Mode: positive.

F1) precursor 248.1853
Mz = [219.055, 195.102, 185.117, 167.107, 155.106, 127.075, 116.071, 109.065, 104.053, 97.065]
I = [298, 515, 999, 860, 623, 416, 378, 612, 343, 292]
ion = ["", "", "C10H17O3+ loss of C2H9NO", "C10H15O2+ loss of C2H11NO2", "C9H15O2+ loss of C3H11NO2", "C7H11O2+", "", "C7H9O+", "", "C6H9O+"]
Result: Tentative composition C12H26NO4+. It comes off at 0.6 min.

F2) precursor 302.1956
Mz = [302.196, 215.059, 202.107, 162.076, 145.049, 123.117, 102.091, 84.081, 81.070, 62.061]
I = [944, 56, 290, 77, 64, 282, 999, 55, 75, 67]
ion = ["C15H28NO5+ precursor", "", "C9H16NO4+", "C6H12NO4+", "C6H9O4+", "C9H15+", "C5H12NO+", "C5H10N+", "C6H9+", "C2H8NO+"]
Result: [M+H]+ of C15H27NO5; a weak lead is CC1(C)CC(OC(=O)CCC(=O)O)CC(C)(C)N1CCO or something close to it. It comes off at 0.6 min.
Possible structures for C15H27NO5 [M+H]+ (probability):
- CC1(C)CC(O)CC(C)(C)N1CCOC(=O)CCC(=O)O 0.30
- CC1(C)CC(OC(=O)CCC(=O)O)CC(C)(C)N1CCO 0.30
- none of these 0.40

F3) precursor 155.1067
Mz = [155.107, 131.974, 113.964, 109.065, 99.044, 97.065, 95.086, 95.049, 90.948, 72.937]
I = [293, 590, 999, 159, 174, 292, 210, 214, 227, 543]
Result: Ion C9H15O2+, likely [M+H]+ of C9H14O2; structure open. Much of the strong signal is not assigned to this ion. It comes off at 0.6 min.

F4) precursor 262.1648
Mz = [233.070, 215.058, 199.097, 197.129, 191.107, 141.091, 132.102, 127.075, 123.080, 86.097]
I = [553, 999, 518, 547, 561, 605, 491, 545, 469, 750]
ion = ["", "", "C10H15O4+ loss of C2H9NO", "", "C12H15O2+ loss of H9NO3", "C8H13O2+", "", "C7H11O2+", "", ""]
Result: The ion is C12H24NO5+. It comes off at 0.6 min.

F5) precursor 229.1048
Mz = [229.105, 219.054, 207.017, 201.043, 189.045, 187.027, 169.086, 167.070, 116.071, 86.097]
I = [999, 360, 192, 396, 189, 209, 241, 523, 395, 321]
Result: Low-mass fragments fit 86.097 C5H12N+. It comes off at 0.6 min.

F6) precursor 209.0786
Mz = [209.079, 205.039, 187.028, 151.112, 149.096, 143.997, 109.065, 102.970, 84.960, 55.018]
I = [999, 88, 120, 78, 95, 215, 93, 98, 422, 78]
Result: The ion is C9H14NaO4+. This ion alone may not settle the call. It comes off at 0.6 min.

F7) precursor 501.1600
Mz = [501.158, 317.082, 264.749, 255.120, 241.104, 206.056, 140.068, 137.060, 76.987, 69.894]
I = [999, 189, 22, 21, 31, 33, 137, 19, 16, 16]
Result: The ion is C20H30NaO13+. A better scan would help confirm this. It comes off at 0.7 min.

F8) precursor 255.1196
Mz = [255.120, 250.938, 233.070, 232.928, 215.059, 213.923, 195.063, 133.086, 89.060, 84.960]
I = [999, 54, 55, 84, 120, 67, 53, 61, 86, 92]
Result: Ion C11H20NaO5+, likely [M+Na]+ of C11H20O5; structure open. It comes off at 0.7 min.

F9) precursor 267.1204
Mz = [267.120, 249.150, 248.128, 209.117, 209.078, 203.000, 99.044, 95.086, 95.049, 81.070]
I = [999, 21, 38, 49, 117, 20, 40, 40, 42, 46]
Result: Low-mass fragments fit 95.086 C7H11+, 81.070 C6H9+. It comes off at 0.7 min.

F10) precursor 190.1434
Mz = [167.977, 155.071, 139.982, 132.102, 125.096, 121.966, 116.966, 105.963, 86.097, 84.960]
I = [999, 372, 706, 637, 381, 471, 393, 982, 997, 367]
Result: Tentative composition C9H20NO3+. A better scan would help confirm this. Much of the strong signal is not assigned to this ion. It comes off at 0.7 min.

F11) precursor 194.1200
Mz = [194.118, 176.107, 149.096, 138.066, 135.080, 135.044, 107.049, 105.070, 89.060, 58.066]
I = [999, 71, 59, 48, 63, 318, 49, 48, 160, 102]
ion = ["C11H16NO2+ precursor", "C11H14NO+ loss of H2O", "C10H13O+ loss of CH3NO", "", "", "C8H7O2+ loss of C3H9N", "C7H7O+ loss of C4H9NO", "C8H9+ loss of C3H7NO2", "", "C3H8N+"]
Result: Ion C11H16NO2+, likely [M+H]+ of C11H15NO2; structure open. It comes off at 0.7 min.

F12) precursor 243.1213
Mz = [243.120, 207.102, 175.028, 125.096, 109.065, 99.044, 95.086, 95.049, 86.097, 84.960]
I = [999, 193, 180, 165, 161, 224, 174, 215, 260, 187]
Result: Low-mass fragments fit 95.086 C7H11+, 95.049 C6H7O+, 86.097 C5H12N+. It comes off at 0.7 min.

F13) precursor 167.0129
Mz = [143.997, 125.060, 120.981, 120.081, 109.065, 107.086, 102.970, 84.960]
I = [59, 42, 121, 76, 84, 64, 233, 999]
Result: Reads as inorganic or metal-containing ion. It comes off at 0.7 min.

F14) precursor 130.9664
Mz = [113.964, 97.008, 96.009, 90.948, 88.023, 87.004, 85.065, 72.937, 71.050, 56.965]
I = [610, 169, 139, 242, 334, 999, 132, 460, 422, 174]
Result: Reads as iron adduct ion (FeC2H5NO2+). It comes off at 0.7 min.

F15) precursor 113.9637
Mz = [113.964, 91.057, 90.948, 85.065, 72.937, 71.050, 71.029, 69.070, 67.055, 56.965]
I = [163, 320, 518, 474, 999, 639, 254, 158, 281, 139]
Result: Not annotated. It comes off at 0.7 min.

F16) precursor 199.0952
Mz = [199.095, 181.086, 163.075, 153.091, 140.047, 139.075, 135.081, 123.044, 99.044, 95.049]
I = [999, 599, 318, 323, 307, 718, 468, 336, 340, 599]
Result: Precursor loses H2O to 181.086, 2 H2O to 163.075, C2H4O2 to 139.075. Low-mass fragments fit 99.044 C5H7O2+, 95.049 C6H7O+. It comes off at 0.7 min.

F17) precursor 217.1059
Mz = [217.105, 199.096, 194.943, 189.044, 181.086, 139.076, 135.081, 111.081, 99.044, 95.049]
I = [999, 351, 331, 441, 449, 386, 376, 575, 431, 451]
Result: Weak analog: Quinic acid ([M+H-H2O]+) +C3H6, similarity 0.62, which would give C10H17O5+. Candidate ion formulas, none certain: C10H17O5+ (76% of fragment height). Under C10H17O5+: main product ions: 199.096 C10H15O4+, 181.086 C10H13O3+, 139.076 C8H11O2+, 111.081 C7H11O+, 99.044 C5H7O2+, 95.049 C6H7O+. Precursor loses H2O to 199.096, 2 H2O to 181.086. It comes off at 0.7 min.

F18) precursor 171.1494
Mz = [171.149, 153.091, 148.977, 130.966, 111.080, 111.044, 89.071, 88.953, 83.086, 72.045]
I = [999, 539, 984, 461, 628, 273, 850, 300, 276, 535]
ion = ["C9H19N2O+ precursor", "", "", "", "C7H11O+ loss of C2H8N2", "", "C3H9N2O+ loss of C6H10", "", "C6H11+ loss of C3H8N2O", "C3H6NO+ loss of C6H13N"]
Result: Ion C9H19N2O+, likely [M+H]+ of C9H18N2O; structure open. A better scan would help confirm this. It comes off at 0.7 min.

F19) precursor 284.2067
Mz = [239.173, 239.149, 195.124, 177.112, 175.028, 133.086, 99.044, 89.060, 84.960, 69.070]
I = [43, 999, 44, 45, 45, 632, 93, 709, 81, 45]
ion = ["", "C10H23O6+ loss of C2H7N", "C8H19O5+ loss of C4H11NO", "", "", "", "C5H7O2+", "C4H9O2+", "", "C5H9+"]
Result: Tentatively 3,6,9,12,15-Pentaoxaheptadecan-1-ol, CCOCCOCCOCCOCCOCCO (C12H26O6, [M+NH4]+). Class: Organooxygen compounds. It comes off at 0.7 min.
Possible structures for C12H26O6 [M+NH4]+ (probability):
- 3,6,9,12,15-Pentaoxaheptadecan-1-ol, CCOCCOCCOCCOCCOCCO 0.51
- none of these 0.49

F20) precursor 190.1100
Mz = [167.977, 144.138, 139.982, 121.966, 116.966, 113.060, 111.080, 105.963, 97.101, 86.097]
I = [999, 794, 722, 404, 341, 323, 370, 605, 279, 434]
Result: Low-mass fragments fit 97.101 C7H13+, 86.097 C5H12N+. It comes off at 0.7 min.

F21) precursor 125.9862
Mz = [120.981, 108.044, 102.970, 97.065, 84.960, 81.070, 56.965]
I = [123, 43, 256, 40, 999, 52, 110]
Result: Reads as calcium adduct ion (CaC3H4NO2+). It comes off at 0.8 min.

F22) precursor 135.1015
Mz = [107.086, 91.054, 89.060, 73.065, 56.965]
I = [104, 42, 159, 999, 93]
ion = ["", "", "C4H9O2+ loss of C2H6O", "C4H9O+ loss of C2H6O2", ""]
Result: Ion C6H15O3+, likely [M+H]+ of C6H14O3; structure open. A better scan would help confirm this. It comes off at 0.8 min.
Possible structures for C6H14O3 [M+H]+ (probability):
- 2-(2-Ethoxyethoxy)ethanol, CCOCCOCCO 0.47
- 2-(1-ethoxyethoxy)ethanol, CCOC(C)OCCO 0.03
- none of these 0.50

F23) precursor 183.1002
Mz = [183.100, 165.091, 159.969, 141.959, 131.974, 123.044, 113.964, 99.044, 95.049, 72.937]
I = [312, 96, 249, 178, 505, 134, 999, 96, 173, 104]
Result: Reads as inorganic or metal-containing ion. A better scan would help confirm this. It comes off at 0.8 min.

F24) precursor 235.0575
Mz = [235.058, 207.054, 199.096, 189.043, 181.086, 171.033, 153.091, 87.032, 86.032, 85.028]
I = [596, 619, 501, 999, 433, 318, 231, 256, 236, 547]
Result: Tentative composition C10H12NaO5+. A better scan would help confirm this. Much of the strong signal is not assigned to this ion. It comes off at 0.8 min.

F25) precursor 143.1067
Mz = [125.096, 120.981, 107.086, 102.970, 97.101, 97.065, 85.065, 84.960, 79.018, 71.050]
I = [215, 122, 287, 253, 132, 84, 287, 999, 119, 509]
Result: The ion is C8H15O2+. Much of the strong signal is not assigned to this ion. It comes off at 0.8 min.

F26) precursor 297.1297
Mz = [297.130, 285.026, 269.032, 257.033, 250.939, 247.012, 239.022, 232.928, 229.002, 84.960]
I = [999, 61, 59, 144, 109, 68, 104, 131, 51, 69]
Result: Reads as inorganic or metal-containing ion. A better scan would help confirm this. It comes off at 0.8 min.

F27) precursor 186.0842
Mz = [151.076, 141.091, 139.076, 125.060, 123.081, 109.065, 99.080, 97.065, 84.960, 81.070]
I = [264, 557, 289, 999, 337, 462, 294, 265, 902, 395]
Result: The ion is C9H13O4+. What was isolated is the M+1 isotope of that ion. It comes off at 0.9 min.

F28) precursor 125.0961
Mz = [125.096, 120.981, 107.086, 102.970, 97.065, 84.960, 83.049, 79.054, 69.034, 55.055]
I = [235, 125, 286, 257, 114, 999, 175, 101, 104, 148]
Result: Tentative composition C8H13O+. Possibly formed in the source. Much of the strong signal is not assigned to this ion. It comes off at 0.9 min.

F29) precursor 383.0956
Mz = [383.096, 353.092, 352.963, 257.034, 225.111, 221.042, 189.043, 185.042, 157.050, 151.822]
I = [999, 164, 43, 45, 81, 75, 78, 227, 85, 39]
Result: Tentative composition C15H20NaO10+. A better scan would help confirm this. It comes off at 0.9 min.

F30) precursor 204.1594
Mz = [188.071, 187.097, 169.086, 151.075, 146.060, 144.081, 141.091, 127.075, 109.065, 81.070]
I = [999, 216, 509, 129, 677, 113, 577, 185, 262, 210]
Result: Tentative composition C10H22NO3+. A better scan would help confirm this. Much of the strong signal is not assigned to this ion. It comes off at 0.9 min.

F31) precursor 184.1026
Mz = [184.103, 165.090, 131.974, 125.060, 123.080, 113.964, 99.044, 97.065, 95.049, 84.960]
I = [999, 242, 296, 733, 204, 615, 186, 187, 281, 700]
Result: Not annotated. It comes off at 0.9 min.

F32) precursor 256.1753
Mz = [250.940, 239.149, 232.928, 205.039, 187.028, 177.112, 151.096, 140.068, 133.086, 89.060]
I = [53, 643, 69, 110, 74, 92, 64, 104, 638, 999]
ion = ["", "C10H23O6+ loss of NH3", "", "", "", "C8H17O4+ (*CCOCCOCCOCCO)", "C6H15O4+ (*OCCOCCOCCO)", "", "", "C4H9O2+ (*CCOCCO)"]
Result: Likely pentaethylene glycol, OCCOCCOCCOCCOCCO (C10H22O6, [M+NH4]+). Class: Organooxygen compounds. It comes off at 1.0 min.
Possible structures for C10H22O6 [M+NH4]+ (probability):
- pentaethylene glycol, OCCOCCOCCOCCOCCO 0.88
- none of these 0.12

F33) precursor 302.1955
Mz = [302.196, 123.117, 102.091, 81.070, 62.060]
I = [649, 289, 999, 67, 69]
ion = ["C15H28NO5+ precursor", "C9H15+", "C5H12NO+", "C6H9+", "C2H8NO+"]
Result: Tentatively CC1(C)CC(OC(=O)CCC(=O)O)CC(C)(C)N1CCO (C15H27NO5, [M+H]+). It comes off at 1.0 min.
Possible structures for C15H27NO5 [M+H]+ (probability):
- CC1(C)CC(OC(=O)CCC(=O)O)CC(C)(C)N1CCO 0.65
- CC1(C)CC(O)CC(C)(C)N1CCOC(=O)CCC(=O)O 0.05
- CCON1C(C)(C)CC(OC(=O)CCC(=O)O)CC1(C)C 0.04
- CC(O)N1C(C)(C)CC(OC(=O)CCC(=O)O)CC1(C)C 0.03
- none of these 0.23

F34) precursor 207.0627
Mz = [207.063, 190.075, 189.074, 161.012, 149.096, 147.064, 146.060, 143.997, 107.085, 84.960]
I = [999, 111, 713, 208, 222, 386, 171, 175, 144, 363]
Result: The ion is C9H12NaO4+. This ion alone may not settle the call. Much of the strong signal is not assigned to this ion. It comes off at 1.0 min.

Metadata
Species: Homo sapiens
MS platform: Q Exactive
Run details: clinical group: healthy; extract: ethanol-water (9:1); material: vagina; method: C18 positive ESI, Q Exactive
Project: Amerindians UrbanizationGradient
